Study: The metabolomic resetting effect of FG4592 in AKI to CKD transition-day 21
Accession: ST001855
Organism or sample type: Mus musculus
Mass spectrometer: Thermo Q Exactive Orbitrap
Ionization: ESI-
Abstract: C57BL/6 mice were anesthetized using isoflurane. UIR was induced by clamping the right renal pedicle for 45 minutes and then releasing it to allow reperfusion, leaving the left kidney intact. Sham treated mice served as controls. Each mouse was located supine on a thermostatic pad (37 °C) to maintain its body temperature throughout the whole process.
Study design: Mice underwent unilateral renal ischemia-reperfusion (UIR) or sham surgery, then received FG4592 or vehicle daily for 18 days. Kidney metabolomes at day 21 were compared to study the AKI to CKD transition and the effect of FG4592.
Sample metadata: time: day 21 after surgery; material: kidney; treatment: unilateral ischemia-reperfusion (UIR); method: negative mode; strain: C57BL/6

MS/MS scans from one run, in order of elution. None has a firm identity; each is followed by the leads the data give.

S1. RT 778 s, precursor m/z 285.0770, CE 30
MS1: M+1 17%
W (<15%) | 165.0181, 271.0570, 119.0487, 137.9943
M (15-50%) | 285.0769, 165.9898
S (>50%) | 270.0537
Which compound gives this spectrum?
Reads as iron adduct ion (FeC13H20NONa-).

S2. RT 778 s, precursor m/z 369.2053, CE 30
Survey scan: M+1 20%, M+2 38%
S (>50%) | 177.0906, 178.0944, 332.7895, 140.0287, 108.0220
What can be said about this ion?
Best ion formula, uncertain: C23H29O4-.

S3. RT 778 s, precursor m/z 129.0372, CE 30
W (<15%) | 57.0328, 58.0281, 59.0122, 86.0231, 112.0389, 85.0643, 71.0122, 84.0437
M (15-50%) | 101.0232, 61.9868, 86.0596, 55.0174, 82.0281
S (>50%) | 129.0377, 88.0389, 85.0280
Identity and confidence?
By mass alone: 57.0328 C3H5O-, 55.0174 C3H3O-. The spectrum may be mixed.

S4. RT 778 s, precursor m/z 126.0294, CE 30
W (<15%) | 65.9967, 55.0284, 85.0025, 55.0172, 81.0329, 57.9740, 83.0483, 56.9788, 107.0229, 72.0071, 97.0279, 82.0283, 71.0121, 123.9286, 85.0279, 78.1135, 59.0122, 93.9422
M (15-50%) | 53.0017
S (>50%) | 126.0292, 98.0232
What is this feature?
Ion C4H4N3O2-, likely [M-H]- of C4H5N3O2; structure open. The spectrum may be mixed.
Chance of each structure for C4H5N3O2 [M-H]-: 6-Azathymine, Cc1n[nH]c(=O)[nH]c1=O: 0.21 | something else: 0.79
Annotated peaks: m/z 53.0017 C3HO- | m/z 55.0284 C2H3N2- | m/z 65.9967 C3NO- | m/z 72.0071 C2H2NO2- | m/z 85.0025 C2HN2O2- | m/z 126.0292 C4H4N3O2- (precursor)

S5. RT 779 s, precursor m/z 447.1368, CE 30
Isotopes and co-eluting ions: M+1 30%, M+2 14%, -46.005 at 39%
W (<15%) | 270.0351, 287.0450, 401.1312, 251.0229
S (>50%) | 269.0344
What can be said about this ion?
Tentative formulas, best first: C25H23N2O4S- 0.39; C14H28N2O12P- 0.08.

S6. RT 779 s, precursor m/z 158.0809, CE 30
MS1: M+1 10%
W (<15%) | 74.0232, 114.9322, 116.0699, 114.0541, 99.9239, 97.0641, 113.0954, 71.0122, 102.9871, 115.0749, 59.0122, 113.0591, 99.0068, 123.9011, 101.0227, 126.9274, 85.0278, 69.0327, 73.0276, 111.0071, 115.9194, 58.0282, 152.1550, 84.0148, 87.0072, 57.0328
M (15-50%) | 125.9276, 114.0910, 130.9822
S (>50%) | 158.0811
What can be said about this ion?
Best ion formula, uncertain: C7H12NO3-.
Annotated peaks: m/z 57.0328 C3H5O- | m/z 58.0282 C2H4NO- | m/z 59.0122 C2H3O2- | m/z 69.0327 C4H5O- | m/z 71.0122 C3H3O2- | m/z 73.0276 C3H5O2- | m/z 74.0232 C2H4NO2- | m/z 85.0278 C4H5O2- | m/z 87.0072 C3H3O3- | m/z 97.0641 C6H9O- | m/z 99.0068 C4H3O3- | m/z 101.0227 C4H5O3- | m/z 113.0591 C6H9O2- | m/z 114.0541 C5H8NO2- | m/z 114.0910 C6H12NO- | m/z 115.0749 C6H11O2- | m/z 116.0699 C5H10NO2- | m/z 158.0811 C7H12NO3- (precursor)

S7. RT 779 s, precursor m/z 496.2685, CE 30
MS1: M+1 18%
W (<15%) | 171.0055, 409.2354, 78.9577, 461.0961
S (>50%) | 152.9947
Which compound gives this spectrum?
Probably LPS 16:0, C22H44NO9P, as [M-H]-.
Annotated peaks: m/z 78.9577 O3P- | m/z 152.9947 C3H6O5P- | m/z 171.0055 C3H8O6P-

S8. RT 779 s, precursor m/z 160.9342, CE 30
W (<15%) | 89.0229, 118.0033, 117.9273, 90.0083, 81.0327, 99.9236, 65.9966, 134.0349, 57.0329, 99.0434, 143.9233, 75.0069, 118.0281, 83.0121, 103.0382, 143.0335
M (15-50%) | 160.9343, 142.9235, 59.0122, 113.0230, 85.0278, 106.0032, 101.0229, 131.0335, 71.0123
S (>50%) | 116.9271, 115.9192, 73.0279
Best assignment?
Reads as inorganic or metal-containing ion. The spectrum may be mixed.

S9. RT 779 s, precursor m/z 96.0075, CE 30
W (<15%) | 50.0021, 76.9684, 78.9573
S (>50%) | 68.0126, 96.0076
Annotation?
Losses from the precursor: CO to 68.0126, CH2O2 to 50.0021. By mass alone: 68.0126 C3H2NO-.

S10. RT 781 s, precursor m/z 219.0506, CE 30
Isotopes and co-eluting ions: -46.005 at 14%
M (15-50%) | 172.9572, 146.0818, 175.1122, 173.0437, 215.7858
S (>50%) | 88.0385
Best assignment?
Losses from the precursor: CH2O2 to 173.0437. By mass alone: 88.0385 C3H6NO2-.

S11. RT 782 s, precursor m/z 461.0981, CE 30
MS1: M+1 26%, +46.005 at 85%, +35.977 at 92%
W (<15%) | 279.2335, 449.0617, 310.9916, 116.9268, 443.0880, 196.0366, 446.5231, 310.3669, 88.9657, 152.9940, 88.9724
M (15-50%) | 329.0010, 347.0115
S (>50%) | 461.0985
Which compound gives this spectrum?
Unassigned.

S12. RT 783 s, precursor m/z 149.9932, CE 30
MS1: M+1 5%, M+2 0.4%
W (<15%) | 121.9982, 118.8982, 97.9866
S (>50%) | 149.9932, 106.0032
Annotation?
Ion C5N3O3-, likely [M-H]- of C5HN3O3; structure open.
Chance of each structure for C5HN3O3 [M-H]-: [1,3]oxazolo[5,4-d]pyrimidine-2,5-dione, O=C1N=CC2=NC(=O)OC2=N1: 0.06 | [1,2]oxazolo[3,4-d]pyridazine-3,7-dione, O=C1N=NC=C2C(=O)ON=C12: 0.05 | something else: 0.89
Annotated peaks: m/z 106.0032 C4N3O- | m/z 121.9982 C4N3O2- | m/z 149.9932 C5N3O3- (precursor)

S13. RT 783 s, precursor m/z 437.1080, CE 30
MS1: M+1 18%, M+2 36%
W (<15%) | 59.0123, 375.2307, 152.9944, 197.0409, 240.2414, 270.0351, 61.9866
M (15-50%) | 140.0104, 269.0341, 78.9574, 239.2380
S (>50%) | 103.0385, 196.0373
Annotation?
By mass alone: 103.0385 C4H7O3-, 59.0123 C2H3O2-.

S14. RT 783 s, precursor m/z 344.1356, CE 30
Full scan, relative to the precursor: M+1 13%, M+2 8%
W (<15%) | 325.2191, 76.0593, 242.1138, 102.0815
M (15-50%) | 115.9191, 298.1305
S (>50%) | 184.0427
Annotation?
Losses from the precursor: CH2O2 to 298.1305. Tentative formulas, best first: C12H26NO8S- 0.39.

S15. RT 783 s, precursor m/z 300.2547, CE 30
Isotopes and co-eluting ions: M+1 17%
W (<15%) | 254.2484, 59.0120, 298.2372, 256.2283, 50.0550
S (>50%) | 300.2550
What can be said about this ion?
Losses from the precursor: CH2O2 to 254.2484. Tentative formulas, best first: C17H34NO3- 0.74. Under C17H34NO3-: main product ions: 254.2484 C16H32NO-, 59.0120 C2H3O2-.
